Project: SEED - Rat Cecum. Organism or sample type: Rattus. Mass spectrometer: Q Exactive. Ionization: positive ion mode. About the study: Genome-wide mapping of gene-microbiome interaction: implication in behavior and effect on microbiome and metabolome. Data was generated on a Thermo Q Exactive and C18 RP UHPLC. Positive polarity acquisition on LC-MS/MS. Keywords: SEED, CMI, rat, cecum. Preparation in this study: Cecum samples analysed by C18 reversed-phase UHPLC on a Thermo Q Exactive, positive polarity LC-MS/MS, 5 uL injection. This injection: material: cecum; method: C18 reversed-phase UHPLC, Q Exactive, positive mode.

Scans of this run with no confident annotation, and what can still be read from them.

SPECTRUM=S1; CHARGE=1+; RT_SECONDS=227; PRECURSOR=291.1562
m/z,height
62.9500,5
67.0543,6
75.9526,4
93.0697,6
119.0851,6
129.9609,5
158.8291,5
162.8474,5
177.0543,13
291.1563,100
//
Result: Ion formula probably C15H24NaO4+.

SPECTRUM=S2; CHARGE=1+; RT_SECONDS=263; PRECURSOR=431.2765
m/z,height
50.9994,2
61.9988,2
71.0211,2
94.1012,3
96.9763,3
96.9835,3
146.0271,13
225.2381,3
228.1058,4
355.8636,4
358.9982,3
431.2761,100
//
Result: Ion formula probably C24H40NaO5+. This scan alone may not settle the call.

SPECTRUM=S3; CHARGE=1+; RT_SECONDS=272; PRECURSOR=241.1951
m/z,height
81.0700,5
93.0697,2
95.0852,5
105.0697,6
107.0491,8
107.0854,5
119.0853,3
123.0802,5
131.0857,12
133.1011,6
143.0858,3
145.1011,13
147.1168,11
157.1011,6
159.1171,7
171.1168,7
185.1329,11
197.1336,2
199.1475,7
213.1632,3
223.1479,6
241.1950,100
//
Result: C18H25+; most likely C18H28O2 as [M+H-2H2O]+. No structure assigned.
Fragment ions: m/z 81.0700 C6H9+; m/z 93.0697 C7H9+; m/z 95.0852 C7H11+; m/z 105.0697 C8H9+; m/z 107.0854 C8H11+; m/z 119.0853 C9H11+; m/z 131.0857 C10H11+; m/z 133.1011 C10H13+; m/z 143.0858 C11H11+ (C7H14 lost); m/z 145.1011 C11H13+ (C7H12 lost); m/z 147.1168 C11H15+ (C7H10 lost); m/z 157.1011 C12H13+ (C6H12 lost); m/z 159.1171 C12H15+ (C6H10 lost); m/z 171.1168 C13H15+ (C5H10 lost); m/z 185.1329 C14H17+ (C4H8 lost); m/z 199.1475 C15H19+ (C3H6 lost); m/z 213.1632 C16H21+ (C2H4 lost); m/z 241.1950 C18H25+ (precursor)
Possible structures (probability): 19 norandrosterone, CC12CCC3C4CCC(O)CC4CCC3C1CCC2=O as [M+H-2H2O]+, p=0.26; CC1=C2CCC3C4=C(CCC3C2CC1)CC(O)CC4 as [M+H-H2O]+, p=0.08; CC12CCC3C4=C(CCCC4)CCC3C1CCC2=O as [M+H-H2O]+, p=0.03; something else, p=0.63

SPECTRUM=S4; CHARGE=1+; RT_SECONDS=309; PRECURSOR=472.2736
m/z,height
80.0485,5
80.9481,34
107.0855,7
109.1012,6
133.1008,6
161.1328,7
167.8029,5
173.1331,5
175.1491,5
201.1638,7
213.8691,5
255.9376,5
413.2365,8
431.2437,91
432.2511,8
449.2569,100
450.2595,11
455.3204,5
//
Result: By mass alone: 173.1331 C13H17+, 161.1328 C12H17+, 133.1008 C10H13+, 109.1012 C8H13+, 107.0855 C8H11+. No formula scored well. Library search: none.

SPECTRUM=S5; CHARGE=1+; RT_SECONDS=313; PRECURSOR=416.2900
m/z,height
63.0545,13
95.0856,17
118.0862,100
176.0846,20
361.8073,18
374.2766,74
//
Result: Ion formula probably C24H38N3O3+. This scan alone may not settle the call.
Fragment ions: m/z 95.0856 C7H11+; m/z 118.0862 C5H12NO2+
Possible structures for C24H37N3O3 [M+H]+ (probability): CC(=O)OC1CCC2(C)C(=CCC3C2CCC2(C)C(C(C)=NNC(N)=O)CCC32)C1, p=0.07; COC1CC2(C)C(C(=O)Cn3ccnn3)CCC2C2CCC3CC(O)CCC3(C)C12, p=0.03; something else, p=0.90

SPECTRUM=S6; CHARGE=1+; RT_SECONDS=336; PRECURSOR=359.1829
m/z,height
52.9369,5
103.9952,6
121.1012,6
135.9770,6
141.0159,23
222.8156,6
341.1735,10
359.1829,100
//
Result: Ion formula probably C19H28NaO5+.
Fragment ions: m/z 121.1012 C9H13+; m/z 135.9770 C4HNaO4+•; m/z 141.0159 C4H6NaO4+; m/z 341.1735 C19H26NaO4+ (H2O lost); m/z 359.1829 C19H28NaO5+ (precursor)

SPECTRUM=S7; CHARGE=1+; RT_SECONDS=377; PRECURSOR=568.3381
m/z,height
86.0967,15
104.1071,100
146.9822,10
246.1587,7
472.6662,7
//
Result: Probably LPC 22:6, C30H50NO7P, as [M+H]+. This scan alone may not settle the call.
Fragment ions: m/z 86.0967 C5H12N+; m/z 104.1071 C5H14NO+

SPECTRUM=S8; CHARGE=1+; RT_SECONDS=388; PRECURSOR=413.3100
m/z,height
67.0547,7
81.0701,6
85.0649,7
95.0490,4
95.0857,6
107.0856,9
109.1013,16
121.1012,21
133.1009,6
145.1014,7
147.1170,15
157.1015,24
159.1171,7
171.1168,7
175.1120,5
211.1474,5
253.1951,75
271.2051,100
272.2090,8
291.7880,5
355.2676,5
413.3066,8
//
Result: By mass alone: 171.1168 C13H15+, 159.1171 C12H15+, 157.1015 C12H13+, 147.1170 C11H15+, 145.1014 C11H13+, 133.1009 C10H13+, 121.1012 C9H13+, 109.1013 C8H13+, 107.0856 C8H11+, 95.0857 C7H11+, 85.0649 C5H9O+, 81.0701 C6H9+, 67.0547 C5H7+. No formula scored well. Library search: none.

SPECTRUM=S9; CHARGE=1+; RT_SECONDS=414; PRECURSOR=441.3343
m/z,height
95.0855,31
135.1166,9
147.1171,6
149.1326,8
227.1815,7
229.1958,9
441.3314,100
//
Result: By mass alone: 149.1326 C11H17+, 147.1171 C11H15+, 135.1166 C10H15+, 95.0855 C7H11+. Ranked ion formulas (unconfirmed): C29H45O3+ 0.27. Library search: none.

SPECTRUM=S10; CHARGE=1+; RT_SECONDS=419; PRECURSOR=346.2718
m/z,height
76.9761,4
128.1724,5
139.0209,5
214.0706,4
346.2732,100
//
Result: Ion formula C20H37NNaO2+; adduct and structure open. This ion alone may not settle the call.

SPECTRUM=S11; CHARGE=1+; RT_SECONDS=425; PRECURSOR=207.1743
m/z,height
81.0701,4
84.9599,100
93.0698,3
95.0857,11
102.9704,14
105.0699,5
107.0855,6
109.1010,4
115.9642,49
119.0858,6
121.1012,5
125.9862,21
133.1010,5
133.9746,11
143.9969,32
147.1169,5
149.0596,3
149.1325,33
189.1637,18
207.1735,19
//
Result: Ion formula C14H23O+; adduct and structure open. Some main peaks are unassigned, so the spectrum may be mixed.

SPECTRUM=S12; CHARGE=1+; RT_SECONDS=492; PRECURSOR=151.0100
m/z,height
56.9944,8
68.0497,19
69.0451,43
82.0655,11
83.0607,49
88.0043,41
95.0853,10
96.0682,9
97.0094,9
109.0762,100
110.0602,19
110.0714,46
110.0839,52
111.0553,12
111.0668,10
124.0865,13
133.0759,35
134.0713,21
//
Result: No formula scored well. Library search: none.

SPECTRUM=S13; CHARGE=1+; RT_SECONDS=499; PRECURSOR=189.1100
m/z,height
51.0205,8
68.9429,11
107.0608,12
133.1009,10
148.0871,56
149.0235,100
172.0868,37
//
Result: By mass alone: 107.0608 C6H7N2+. No formula scored well. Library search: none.

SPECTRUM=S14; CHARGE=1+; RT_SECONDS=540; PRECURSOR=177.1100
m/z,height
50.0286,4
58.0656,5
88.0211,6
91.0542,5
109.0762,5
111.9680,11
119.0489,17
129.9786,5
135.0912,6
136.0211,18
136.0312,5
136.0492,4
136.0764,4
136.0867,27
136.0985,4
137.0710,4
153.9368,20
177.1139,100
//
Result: By mass alone: 109.0762 C6H9N2+, 58.0656 C3H8N+. No formula scored well. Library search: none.

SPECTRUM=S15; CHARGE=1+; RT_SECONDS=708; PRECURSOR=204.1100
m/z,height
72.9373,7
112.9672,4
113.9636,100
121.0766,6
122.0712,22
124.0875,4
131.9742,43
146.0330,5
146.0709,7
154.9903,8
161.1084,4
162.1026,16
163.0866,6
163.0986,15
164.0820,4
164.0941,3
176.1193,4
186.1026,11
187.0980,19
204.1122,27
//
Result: By mass alone: 162.1026 C9H12N3+, 146.0709 C8H8N3+, 122.0712 C6H8N3+, 121.0766 C7H9N2+. No formula scored well. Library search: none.
